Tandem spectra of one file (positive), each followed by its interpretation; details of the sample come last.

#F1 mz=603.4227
67.0542 10 C5H7+
69.0698 9 C5H9+
71.0854 13 C5H11+
79.0541 7 C6H7+
81.0697 19 C6H9+
83.0854 10 C6H11+
93.0697 8 C7H9+
95.0489 7 C6H7O+
95.0853 12 C7H11+
97.1010 6 C7H13+
99.0802 11 C6H11O+
105.0697 6 C8H9+
107.0853 6 C8H11+
109.0646 26 C7H9O+
109.1010 6 C8H13+
131.0853 6 C10H11+
137.0595 54 C8H9O2+
138.0630 6
139.0751 7 C8H11O2+
165.1271 20 C11H17O+
275.2001 10 C18H27O2+
291.1939 6
293.2104 100 C18H29O3+
294.2137 24
415.3199 18 C27H43O3+
567.4026 9 C36H55O5+
585.4136 18 C36H57O6+
603.4204 7 C36H59O7+ precursor
ID: Tentative composition C36H59O7+. Estimated probability 0.77. Retention 499 s.

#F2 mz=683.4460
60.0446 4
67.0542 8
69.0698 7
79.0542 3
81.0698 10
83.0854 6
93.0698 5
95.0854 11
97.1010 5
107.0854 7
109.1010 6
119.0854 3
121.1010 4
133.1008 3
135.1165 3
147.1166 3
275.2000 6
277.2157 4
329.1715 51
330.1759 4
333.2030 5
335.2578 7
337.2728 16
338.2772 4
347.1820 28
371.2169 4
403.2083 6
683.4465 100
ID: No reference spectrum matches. No confident formula. Low-mass fragments fit 147.1166 C11H15+, 135.1165 C10H15+, 133.1008 C10H13+, 119.0854 C9H11+, 109.1010 C8H13+, 107.0854 C8H11+, 97.1010 C7H13+, 95.0854 C7H11+, 93.0698 C7H9+, 83.0854 C6H11+, 81.0698 C6H9+, 79.0542 C6H7+, 69.0698 C5H9+, 67.0542 C5H7+, 60.0446 C2H6NO+. Retention 502 s.

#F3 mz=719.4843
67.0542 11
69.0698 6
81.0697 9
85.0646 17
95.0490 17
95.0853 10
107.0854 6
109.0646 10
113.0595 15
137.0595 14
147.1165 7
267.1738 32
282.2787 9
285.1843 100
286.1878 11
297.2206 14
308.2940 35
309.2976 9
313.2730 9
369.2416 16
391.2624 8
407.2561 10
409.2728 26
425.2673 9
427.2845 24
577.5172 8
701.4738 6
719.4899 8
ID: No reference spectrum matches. Ranked ion formulas (unconfirmed): C40H67N2O9+, score 0.46. Low-mass fragments fit 147.1165 C11H15+, 137.0595 C8H9O2+, 113.0595 C6H9O2+, 109.0646 C7H9O+, 107.0854 C8H11+, 95.0853 C7H11+, 95.0490 C6H7O+, 85.0646 C5H9O+, 81.0697 C6H9+, 69.0698 C5H9+, 67.0542 C5H7+. Retention 512 s.

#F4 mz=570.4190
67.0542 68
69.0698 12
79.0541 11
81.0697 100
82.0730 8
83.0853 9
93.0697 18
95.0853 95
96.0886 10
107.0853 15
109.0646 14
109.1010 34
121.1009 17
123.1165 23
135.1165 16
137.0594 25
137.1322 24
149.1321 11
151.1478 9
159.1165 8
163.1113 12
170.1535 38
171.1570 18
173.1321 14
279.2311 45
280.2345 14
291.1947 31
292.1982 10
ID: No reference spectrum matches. Ranked ion formulas (unconfirmed): C28H60NO10+, score 0.32. Low-mass fragments fit 173.1321 C13H17+, 170.1535 C10H20NO+, 163.1113 C11H15O+, 159.1165 C12H15+, 151.1478 C11H19+, 149.1321 C11H17+, 137.1322 C10H17+, 137.0594 C8H9O2+, 135.1165 C10H15+, 123.1165 C9H15+, 109.1010 C8H13+, 109.0646 C7H9O+, 107.0853 C8H11+, 95.0853 C7H11+, 93.0697 C7H9+, 83.0853 C6H11+, 81.0697 C6H9+, 79.0541 C6H7+, 69.0698 C5H9+, 67.0542 C5H7+. Retention 512 s.

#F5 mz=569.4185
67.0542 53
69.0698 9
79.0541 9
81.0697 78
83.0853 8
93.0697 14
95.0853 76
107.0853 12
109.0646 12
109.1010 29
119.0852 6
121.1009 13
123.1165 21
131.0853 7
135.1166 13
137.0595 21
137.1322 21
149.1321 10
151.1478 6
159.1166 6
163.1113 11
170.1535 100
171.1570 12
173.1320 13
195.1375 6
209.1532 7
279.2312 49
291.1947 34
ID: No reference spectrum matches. No confident formula. Low-mass fragments fit 173.1320 C13H17+, 170.1535 C10H20NO+, 163.1113 C11H15O+, 159.1166 C12H15+, 151.1478 C11H19+, 149.1321 C11H17+, 137.1322 C10H17+, 137.0595 C8H9O2+, 135.1166 C10H15+, 131.0853 C10H11+, 123.1165 C9H15+, 119.0852 C9H11+, 109.1010 C8H13+, 109.0646 C7H9O+, 107.0853 C8H11+, 95.0853 C7H11+, 93.0697 C7H9+, 83.0853 C6H11+, 81.0697 C6H9+, 79.0541 C6H7+, 69.0698 C5H9+, 67.0542 C5H7+. Retention 512 s.

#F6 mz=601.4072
55.0544 6 C4H7+
67.0542 22 C5H7+
69.0699 11 C5H9+
79.0541 9 C6H7+
81.0333 5 C5H5O+
81.0697 30 C6H9+
83.0854 12 C6H11+
91.0541 5 C7H7+
93.0697 11 C7H9+
95.0490 8 C6H7O+
95.0854 21 C7H11+
105.0697 6 C8H9+
107.0853 9 C8H11+
109.0646 22 C7H9O+
109.1010 8 C8H13+
119.0853 5 C9H11+
121.1010 6
123.1166 5 C9H15+
137.0595 49 C8H9O2+
147.1165 5 C11H15+
165.1271 25 C11H17O+
275.2000 11 C18H27O2+
291.1948 11 C18H27O3+
293.2105 100 C18H29O3+
294.2140 11
413.3041 17 C27H41O3+
583.3985 5 C36H55O6+
601.4065 17 C36H57O7+ precursor
ID: Tentative composition C36H57O7+. Estimated probability 0.56. Retention 513 s.

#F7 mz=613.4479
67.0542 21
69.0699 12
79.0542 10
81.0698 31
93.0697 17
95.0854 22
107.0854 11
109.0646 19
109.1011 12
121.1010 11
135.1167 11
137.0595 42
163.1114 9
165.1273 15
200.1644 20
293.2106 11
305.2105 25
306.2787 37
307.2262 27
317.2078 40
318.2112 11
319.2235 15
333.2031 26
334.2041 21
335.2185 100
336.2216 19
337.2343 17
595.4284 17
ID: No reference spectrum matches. No confident formula. Low-mass fragments fit 165.1273 C11H17O+, 163.1114 C11H15O+, 137.0595 C8H9O2+, 135.1167 C10H15+, 109.1011 C8H13+, 109.0646 C7H9O+, 107.0854 C8H11+, 95.0854 C7H11+, 93.0697 C7H9+, 81.0698 C6H9+, 79.0542 C6H7+, 69.0699 C5H9+, 67.0542 C5H7+. Retention 522 s.

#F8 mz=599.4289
55.0545 16 C4H7+
67.0542 79 C5H7+
69.0698 30 C5H9+
79.0541 22 C6H7+
81.0698 100 C6H9+
83.0853 21 C6H11+
91.0541 13 C7H7+
93.0697 31 C7H9+
95.0854 80 C7H11+
97.1010 11 C7H13+
105.0697 12 C8H9+
107.0854 21 C8H11+
109.0646 13 C7H9O+
109.1010 34 C8H13+
119.0854 14 C9H11+
121.1010 20
123.1166 22 C9H15+
133.1009 15 C10H13+
135.1166 13 C10H15+
137.0595 27 C8H9O2+
137.1322 9 C10H17+
147.1165 11 C11H15+
165.1271 14 C11H17O+
263.2365 14 C18H31O+
293.2106 10 C18H29O3+
307.2261 32 C19H31O3+
320.2575 9
599.4201 13 C35H60NaO6+ precursor
ID: Tentative composition C35H60NaO6+. This scan alone may not settle the call. Estimated probability 0.88. Retention 524 s.

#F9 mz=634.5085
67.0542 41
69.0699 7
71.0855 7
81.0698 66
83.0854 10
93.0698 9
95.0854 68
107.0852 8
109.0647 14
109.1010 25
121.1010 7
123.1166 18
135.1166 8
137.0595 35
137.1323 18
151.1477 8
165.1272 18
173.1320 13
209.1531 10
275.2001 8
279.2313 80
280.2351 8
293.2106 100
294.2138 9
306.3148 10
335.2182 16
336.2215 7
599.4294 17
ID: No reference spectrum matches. No confident formula. Low-mass fragments fit 173.1320 C13H17+, 165.1272 C11H17O+, 151.1477 C11H19+, 137.1323 C10H17+, 137.0595 C8H9O2+, 135.1166 C10H15+, 123.1166 C9H15+, 109.1010 C8H13+, 109.0647 C7H9O+, 107.0852 C8H11+, 95.0854 C7H11+, 93.0698 C7H9+, 83.0854 C6H11+, 81.0698 C6H9+, 71.0855 C5H11+, 69.0699 C5H9+, 67.0542 C5H7+. Retention 530 s.

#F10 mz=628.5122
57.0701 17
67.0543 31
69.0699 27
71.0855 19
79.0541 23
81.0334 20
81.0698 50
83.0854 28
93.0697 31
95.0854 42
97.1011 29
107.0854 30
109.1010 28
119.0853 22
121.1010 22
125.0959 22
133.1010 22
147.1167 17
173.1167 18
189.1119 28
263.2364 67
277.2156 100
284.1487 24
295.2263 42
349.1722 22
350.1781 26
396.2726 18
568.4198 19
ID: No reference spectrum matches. Ranked ion formulas (unconfirmed): C36H70NO7+, score 0.49. Low-mass fragments fit 173.1167 C9H17O3+, 147.1167 C11H15+, 133.1010 C10H13+, 125.0959 C8H13O+, 119.0853 C9H11+, 109.1010 C8H13+, 107.0854 C8H11+, 97.1011 C7H13+, 95.0854 C7H11+, 93.0697 C7H9+, 83.0854 C6H11+, 81.0698 C6H9+, 81.0334 C5H5O+, 79.0541 C6H7+, 71.0855 C5H11+, 69.0699 C5H9+, 67.0543 C5H7+, 57.0701 C4H9+. Retention 532 s.

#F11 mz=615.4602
67.0542 2 C5H7+
69.0698 2 C5H9+
79.0541 1 C6H7+
81.0697 3 C6H9+
83.0854 1 C6H11+
93.0697 2 C7H9+
95.0490 1 C6H7O+
95.0853 3 C7H11+
107.0853 1 C8H11+
109.0646 3 C7H9O+
109.1010 1 C8H13+
119.0855 1
121.1008 1
137.0595 6 C8H9O2+
165.1271 3 C11H17O+
275.2002 1 C18H27O2+
293.2105 5 C18H29O3+
306.2783 4
307.2263 4 C19H31O3+
317.2088 1 C18H30NaO3+
335.2182 9 C18H32NaO4+
336.2201 2
337.2341 28 C18H34NaO4+
338.2375 3
413.3037 1
427.3196 2
597.4345 1
615.4572 100 C36H64NaO6+ precursor
ID: Tentative composition C36H64NaO6+. This scan alone may not settle the call. Estimated probability 0.69. Retention 533 s.

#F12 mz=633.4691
55.0544 3
67.0542 9 C5H7+
69.0699 6 C5H9+
81.0697 13 C6H9+
83.0853 5 C6H11+
93.0696 4 C7H9+
95.0853 14 C7H11+
97.1011 4
107.0854 4 C8H11+
109.0644 3
109.1009 6 C8H13+
121.1010 3
123.1166 4 C9H15+
135.1165 3
137.0594 8 C8H9O2+
137.1322 3
165.1270 4
248.1640 3
279.2310 12 C18H31O2+
293.2106 19 C18H29O3+
311.2932 3
317.2079 13 C18H30NaO3+
333.2026 10 C18H30NaO4+
335.2184 94 C18H32NaO4+
336.2217 10
351.2136 6 C18H32NaO5+
353.2292 10 C18H34NaO5+
633.4685 100 C36H66NaO7+ precursor
ID: Tentative composition C36H66NaO7+. This ion alone may not settle the call. Estimated probability 0.69. Retention 534 s.

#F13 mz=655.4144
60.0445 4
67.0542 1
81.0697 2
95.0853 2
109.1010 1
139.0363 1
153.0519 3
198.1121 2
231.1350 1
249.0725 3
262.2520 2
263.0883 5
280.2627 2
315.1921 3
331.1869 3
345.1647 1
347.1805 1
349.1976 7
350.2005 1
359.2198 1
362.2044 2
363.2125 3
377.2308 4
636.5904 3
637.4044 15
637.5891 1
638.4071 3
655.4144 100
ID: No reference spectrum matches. No confident formula. Precursor loses H2O to 637.4044. Low-mass fragments fit 109.1010 C8H13+, 95.0853 C7H11+, 81.0697 C6H9+, 67.0542 C5H7+, 60.0445 C2H6NO+. Retention 535 s.

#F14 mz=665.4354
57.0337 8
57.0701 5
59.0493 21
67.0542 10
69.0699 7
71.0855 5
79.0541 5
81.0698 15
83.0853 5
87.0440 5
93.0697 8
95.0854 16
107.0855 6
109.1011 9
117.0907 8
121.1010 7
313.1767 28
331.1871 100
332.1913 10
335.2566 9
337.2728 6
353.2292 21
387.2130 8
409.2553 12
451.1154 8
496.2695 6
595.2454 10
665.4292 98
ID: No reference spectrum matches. No confident formula. Low-mass fragments fit 117.0907 C6H13O2+, 109.1011 C8H13+, 107.0855 C8H11+, 95.0854 C7H11+, 93.0697 C7H9+, 83.0853 C6H11+, 81.0698 C6H9+, 69.0699 C5H9+, 67.0542 C5H7+, 59.0493 C3H7O+, 57.0337 C3H5O+. Retention 535 s.

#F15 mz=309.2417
55.0180 21 C3H3O+
55.0544 18 C4H7+
57.0701 13 C4H9+
67.0542 15 C5H7+
69.0698 30 C5H9+
71.0491 12 C4H7O+
81.0697 36 C6H9+
83.0854 62 C6H11+
93.0697 21 C7H9+
95.0490 17 C6H7O+
95.0854 41 C7H11+
97.0646 14 C6H9O+
97.1010 22 C7H13+
107.0853 18 C8H11+
109.0646 80 C7H9O+
113.0960 12 C7H13O+
119.0853 15 C9H11+
121.1010 13
135.1165 12 C10H15+
137.0595 100 C8H9O2+
149.1323 12 C11H17+
163.1115 12 C11H15O+
165.0907 27 C10H13O2+
167.1427 93 C11H19O+
273.1847 17
277.2155 56 C18H29O2+
291.1947 24
309.2425 34 C19H33O3+ precursor
ID: C19H33O3+; most likely C19H32O3 as [M+H]+. No structure assigned. Estimated probability 0.81. Retention 544 s.

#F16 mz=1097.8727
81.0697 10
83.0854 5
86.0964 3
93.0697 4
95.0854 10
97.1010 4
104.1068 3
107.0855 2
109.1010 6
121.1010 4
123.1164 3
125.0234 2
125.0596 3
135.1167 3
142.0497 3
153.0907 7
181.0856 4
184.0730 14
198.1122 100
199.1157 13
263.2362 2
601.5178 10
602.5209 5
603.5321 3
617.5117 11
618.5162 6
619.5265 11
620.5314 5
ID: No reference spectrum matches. No confident formula. Low-mass fragments fit 109.1010 C8H13+, 95.0854 C7H11+, 81.0697 C6H9+. Retention 555 s.

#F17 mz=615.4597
67.0542 13 C5H7+
69.0699 9 C5H9+
79.0541 5 C6H7+
81.0698 19 C6H9+
83.0854 8 C6H11+
93.0698 10 C7H9+
95.0854 16 C7H11+
97.1010 5 C7H13+
107.0854 8 C8H11+
109.0647 9 C7H9O+
109.1010 9 C8H13+
119.0853 5 C9H11+
121.1010 7
133.1010 6 C10H13+
135.1167 6 C10H15+
137.0596 18 C8H9O2+
147.1166 5 C11H15+
165.1271 7 C11H17O+
195.0990 9 C9H16NaO3+
259.2056 6 C18H27O+
293.2110 6 C18H29O3+
305.2107 7 C19H29O3+
307.2263 15 C19H31O3+
323.2575 11 C20H35O3+
335.2189 21 C18H32NaO4+
337.2324 13
337.2722 12 C21H37O3+
615.4556 100 C36H64NaO6+ precursor
ID: Tentative composition C36H64NaO6+. This ion alone may not settle the call. Estimated probability 0.72. Retention 557 s.

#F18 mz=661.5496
55.0545 1
67.0543 2
69.0698 2
81.0697 3
83.0854 2
93.0699 2
95.0854 4
107.0852 2
109.0646 2
109.1011 2
121.1007 1
137.0595 5 C8H9O2+
163.1112 1
165.1272 2
177.0878 4
207.0986 5
275.2004 1
283.1504 2
293.2108 4
305.2103 4 C19H29O3+
306.2785 100 C20H36NO+
307.2274 5
307.2815 10
308.2941 13 C20H38NO+
335.2585 1
337.2729 1
598.4819 2
627.4589 1
ID: Tentative composition C40H73N2O5+. Estimated probability 0.59. Retention 560 s.

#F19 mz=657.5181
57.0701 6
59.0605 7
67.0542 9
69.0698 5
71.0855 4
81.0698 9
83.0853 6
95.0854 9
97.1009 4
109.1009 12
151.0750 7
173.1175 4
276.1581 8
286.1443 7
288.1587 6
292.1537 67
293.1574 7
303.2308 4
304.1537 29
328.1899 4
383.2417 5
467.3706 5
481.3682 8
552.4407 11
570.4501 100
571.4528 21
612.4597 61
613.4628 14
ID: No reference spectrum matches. Ranked ion formulas (unconfirmed): C40H69N2O5+, score 0.68. If C40H69N2O5+: peaks explained: 612.4597 C38H62NO5+, 570.4501 C36H60NO4+, 552.4407 C36H58NO3+, 481.3682 C32H49O3+, 304.1537 C17H22NO4+, 303.2308 C20H31O2+, 292.1537 C16H22NO4+, 288.1587 C17H22NO3+, 276.1581 C16H22NO3+, 151.0750 C9H11O2+, 109.1009 C8H13+, 95.0854 C7H11+, 83.0853 C6H11+, 81.0698 C6H9+, 71.0855 C5H11+, 69.0698 C5H9+, 67.0542 C5H7+, 59.0605 C2H7N2+, 57.0701 C4H9+. Precursor loses C2H7N to 612.4597. Retention 587 s.

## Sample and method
Sample origin: Alternaria
Instrument: Q Exactive
Study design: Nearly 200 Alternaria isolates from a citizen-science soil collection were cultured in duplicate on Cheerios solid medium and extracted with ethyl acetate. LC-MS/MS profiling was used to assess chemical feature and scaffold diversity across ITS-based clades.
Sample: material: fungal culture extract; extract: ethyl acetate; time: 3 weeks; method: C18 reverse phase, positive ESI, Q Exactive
Project: Chemical and Genetic Fungal Diversity
